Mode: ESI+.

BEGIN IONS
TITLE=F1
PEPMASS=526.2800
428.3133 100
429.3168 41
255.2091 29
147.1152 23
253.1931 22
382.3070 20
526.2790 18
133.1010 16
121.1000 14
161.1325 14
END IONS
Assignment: Formula candidates: C31H41KN3O2+ (score 0.60, explains 100%); C25H45NNaO7S+ (score 0.11, explains 100%). The first would be C31H41N3O2 as [M+K]+. If C31H41KN3O2+: peaks explained: 161.1325 C12H17+, 147.1152 C11H15+, 133.1010 C10H13+, 121.1000 C9H13+. Retention 4.1 min.

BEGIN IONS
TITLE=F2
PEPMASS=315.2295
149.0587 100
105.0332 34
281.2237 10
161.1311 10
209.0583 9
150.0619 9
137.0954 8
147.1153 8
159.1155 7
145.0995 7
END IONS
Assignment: Ion formula probably C21H31O2+. Retention 4.6 min.
Peak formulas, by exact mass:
m/z 105.0332 C7H5O+
m/z 137.0954 C9H13O+
m/z 145.0995 C11H13+
m/z 147.1153 C11H15+
m/z 149.0587 C9H9O2+
m/z 159.1155 C12H15+
m/z 161.1311 C12H17+

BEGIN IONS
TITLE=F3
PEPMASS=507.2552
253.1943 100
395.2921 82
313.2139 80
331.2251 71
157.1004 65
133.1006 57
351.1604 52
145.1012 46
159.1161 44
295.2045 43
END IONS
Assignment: Ion formula probably C27H39O9+. Retention 4.4 min.
Possible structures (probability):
11-Hydroxyprogesterone 11-glucuronide, CC(=O)C1CCC2C3CCC4=CC(=O)CCC4(C)C3C(OC3OC(C(=O)O)C(O)C(O)C3O)CC12C as [M+H]+: 11%
CC12CCC(OC3OC(C(=O)O)C(O)C(O)C3O)CC1CCC1C2C(O)CC2(C)C1CCC2(O)C(=O)CO as [M+H-2H2O]+: 3%
something else: 86%
Peak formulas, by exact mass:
m/z 133.1006 C10H13+
m/z 145.1012 C11H13+
m/z 157.1004 C12H13+
m/z 159.1161 C12H15+
m/z 253.1943 C19H25+
m/z 295.2045 C21H27O+
m/z 313.2139 C21H29O2+
m/z 331.2251 C21H31O3+
m/z 351.1604 C15H27O9+

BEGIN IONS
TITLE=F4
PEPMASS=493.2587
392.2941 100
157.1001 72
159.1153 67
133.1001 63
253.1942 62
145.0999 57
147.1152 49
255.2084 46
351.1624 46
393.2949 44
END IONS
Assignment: Formula candidates: C27H41O6S+ (score 0.51, explains 91%). If C27H41O6S+: fragments: 351.1624 C19H27O4S+, 255.2084 C19H27+, 253.1942 C19H25+, 159.1153 C12H15+, 157.1001 C12H13+, 147.1152 C11H15+, 145.0999 C11H13+, 133.1001 C10H13+. Retention 4.4 min.

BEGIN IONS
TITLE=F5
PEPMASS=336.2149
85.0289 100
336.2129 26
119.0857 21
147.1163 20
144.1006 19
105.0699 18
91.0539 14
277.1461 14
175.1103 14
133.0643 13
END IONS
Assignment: Likely formula C19H29NO4 ([M+H]+, ion C19H30NO4+). Likely class: Fatty Acyls. Retention 4.4 min.
Peak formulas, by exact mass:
m/z 85.0289 C4H5O2+
m/z 91.0539 C7H7+
m/z 105.0699 C8H9+
m/z 119.0857 C9H11+
m/z 133.0643 C9H9O+
m/z 144.1006 C7H14NO2+
m/z 147.1163 C11H15+
m/z 175.1103 C12H15O+
m/z 277.1461 C16H21O4+
m/z 336.2129 precursor

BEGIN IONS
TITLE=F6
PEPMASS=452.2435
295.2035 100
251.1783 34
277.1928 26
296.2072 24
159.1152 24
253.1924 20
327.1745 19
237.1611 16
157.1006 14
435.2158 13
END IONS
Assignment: Likely formula C24H37NO5S ([M+H]+, ion C24H38NO5S+). Retention 4.5 min.
Peak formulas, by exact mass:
m/z 157.1006 C12H13+
m/z 159.1152 C12H15+
m/z 237.1611 C18H21+
m/z 251.1783 C19H23+
m/z 253.1924 C19H25+
m/z 277.1928 C21H25+
m/z 295.2035 C21H27O+
m/z 327.1745 C21H27OS+
m/z 435.2158 C24H35O5S+

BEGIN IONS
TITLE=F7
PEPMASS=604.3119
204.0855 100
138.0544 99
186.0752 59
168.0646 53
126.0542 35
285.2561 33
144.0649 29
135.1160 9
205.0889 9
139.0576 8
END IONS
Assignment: Ion formula probably C33H42N5O6+. This ion alone may not settle the call. Retention 4.1 min.
Peak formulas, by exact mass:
m/z 126.0542 C6H8NO2+
m/z 135.1160 C10H15+
m/z 138.0544 C7H8NO2+
m/z 144.0649 C6H10NO3+
m/z 168.0646 C8H10NO3+

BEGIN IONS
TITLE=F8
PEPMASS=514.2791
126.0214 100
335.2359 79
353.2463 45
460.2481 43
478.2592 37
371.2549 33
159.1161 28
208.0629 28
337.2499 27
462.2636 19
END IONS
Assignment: Tentatively 7-oxo-taurodeoxycholate, CC(CCC(=O)NCCS(=O)(=O)O)C1CCC2C3C(=O)CC4CC(O)CCC4(C)C3CC(O)C12C (C26H43NO7S, [M+H]+). Likely class: Steroids and steroid derivatives. Retention 4.1 min.
Possible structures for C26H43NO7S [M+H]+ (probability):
7-oxo-taurodeoxycholate, CC(CCC(=O)NCCS(=O)(=O)O)C1CCC2C3C(=O)CC4CC(O)CCC4(C)C3CC(O)C12C: 67%
something else: 33%
Peak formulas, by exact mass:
m/z 126.0214 C2H8NO3S+
m/z 159.1161 C12H15+
m/z 208.0629 C7H14NO4S+
m/z 337.2499 C24H33O+
m/z 371.2549 C24H35O3+
m/z 460.2481 C26H38NO4S+
m/z 478.2592 C26H40NO5S+

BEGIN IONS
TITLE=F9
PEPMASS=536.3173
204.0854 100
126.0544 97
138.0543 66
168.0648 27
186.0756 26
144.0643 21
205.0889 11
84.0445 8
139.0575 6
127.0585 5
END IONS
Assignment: Ion formula probably C29H46NO8+. Retention 4.5 min.
Peak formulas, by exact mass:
m/z 84.0445 C4H6NO+
m/z 126.0544 C6H8NO2+
m/z 138.0543 C7H8NO2+
m/z 144.0643 C6H10NO3+
m/z 168.0648 C8H10NO3+
m/z 186.0756 C8H12NO4+
m/z 204.0854 C8H14NO5+

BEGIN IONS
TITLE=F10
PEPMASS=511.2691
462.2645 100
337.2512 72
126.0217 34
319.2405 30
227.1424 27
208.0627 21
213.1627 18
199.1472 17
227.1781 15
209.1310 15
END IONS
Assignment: Ion formula probably C27H43O7S+. This scan alone may not settle the call. Retention 4.3 min.
Peak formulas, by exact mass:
m/z 199.1472 C15H19+
m/z 209.1310 C16H17+
m/z 213.1627 C16H21+
m/z 227.1424 C16H19O+
m/z 227.1781 C17H23+
m/z 319.2405 C24H31+
m/z 337.2512 C24H33O+

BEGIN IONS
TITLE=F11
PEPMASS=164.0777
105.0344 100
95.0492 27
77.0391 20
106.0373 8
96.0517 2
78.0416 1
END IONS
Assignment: Composition C10H11O2+; not identified further. The selected precursor is its M+1 isotope peak. Retention 4.5 min.

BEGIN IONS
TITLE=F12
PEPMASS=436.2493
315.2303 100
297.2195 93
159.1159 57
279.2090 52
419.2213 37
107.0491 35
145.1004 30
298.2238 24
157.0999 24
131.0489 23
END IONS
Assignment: Tentatively CC(=O)C1C(SCC(N)C(=O)O)CC2C3CC=C4CC(O)CCC4(C)C3CCC21C or a related isomer (C24H37NO4S, [M+H]+). Retention 4.1 min.
Possible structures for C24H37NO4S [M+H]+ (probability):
CC(=O)C1C(SCC(N)C(=O)O)CC2C3CC=C4CC(O)CCC4(C)C3CCC21C: 33%
something else: 67%
Peak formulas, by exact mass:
m/z 107.0491 C7H7O+
m/z 131.0489 C9H7O+
m/z 145.1004 C11H13+
m/z 157.0999 C12H13+
m/z 159.1159 C12H15+
m/z 279.2090 C21H27+
m/z 297.2195 C21H29O+
m/z 315.2303 C21H31O2+
m/z 419.2213 C24H35O4S+

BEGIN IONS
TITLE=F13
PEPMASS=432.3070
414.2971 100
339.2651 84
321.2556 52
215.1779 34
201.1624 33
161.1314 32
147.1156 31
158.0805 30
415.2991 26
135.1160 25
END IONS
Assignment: Composition C26H42NO4+; not identified further. Retention 4.7 min.
Possible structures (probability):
CC(CCC(=O)NCC(=O)O)C1CCC2C3CC=C4CC(O)CCC4(C)C3CCC12C as [M+H]+: 15%
Glycohyodeoxycholic acid, CC(CCC(=O)NCC(=O)O)C1CCC2C3CC(O)C4CC(O)CCC4(C)C3CCC12C as [M+H-H2O]+: 5%
something else: 80%
Peak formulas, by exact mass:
m/z 135.1160 C10H15+
m/z 147.1156 C11H15+
m/z 158.0805 C7H12NO3+
m/z 161.1314 C12H17+
m/z 201.1624 C15H21+
m/z 215.1779 C16H23+
m/z 321.2556 C24H33+
m/z 339.2651 C24H35O+
m/z 414.2971 C26H40NO3+

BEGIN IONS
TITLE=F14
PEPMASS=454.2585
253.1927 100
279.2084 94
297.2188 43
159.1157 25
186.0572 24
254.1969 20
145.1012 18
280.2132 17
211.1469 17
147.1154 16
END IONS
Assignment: Likely formula C24H39NO5S ([M+H]+, ion C24H40NO5S+). Retention 4.6 min.
Peak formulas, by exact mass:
m/z 145.1012 C11H13+
m/z 147.1154 C11H15+
m/z 159.1157 C12H15+
m/z 186.0572 C8H12NO2S+
m/z 211.1469 C16H19+
m/z 253.1927 C19H25+
m/z 279.2084 C21H27+
m/z 297.2188 C21H29O+

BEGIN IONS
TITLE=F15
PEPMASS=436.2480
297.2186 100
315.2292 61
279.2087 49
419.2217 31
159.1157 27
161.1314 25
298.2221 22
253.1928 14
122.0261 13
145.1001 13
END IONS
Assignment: Likely formula C24H37NO4S ([M+H]+, ion C24H38NO4S+). Retention 4.6 min.
Possible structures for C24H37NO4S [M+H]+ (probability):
CC(=O)C1C(SCC(N)C(=O)O)CC2C3CC=C4CC(O)CCC4(C)C3CCC21C: 54%
something else: 46%
Peak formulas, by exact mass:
m/z 122.0261 C3H8NO2S+
m/z 145.1001 C11H13+
m/z 159.1157 C12H15+
m/z 161.1314 C12H17+
m/z 253.1928 C19H25+
m/z 279.2087 C21H27+
m/z 297.2186 C21H29O+
m/z 315.2292 C21H31O2+
m/z 419.2217 C24H35O4S+

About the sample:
Organism or sample type: Homo sapiens
Acquired on: maXis
Preparation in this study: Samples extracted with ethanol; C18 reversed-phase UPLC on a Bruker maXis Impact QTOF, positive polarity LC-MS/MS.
Material: feces
Clinical group: healthy late preterm infant
Method: C18 RP-UPLC maXis Impact positive mode
Repository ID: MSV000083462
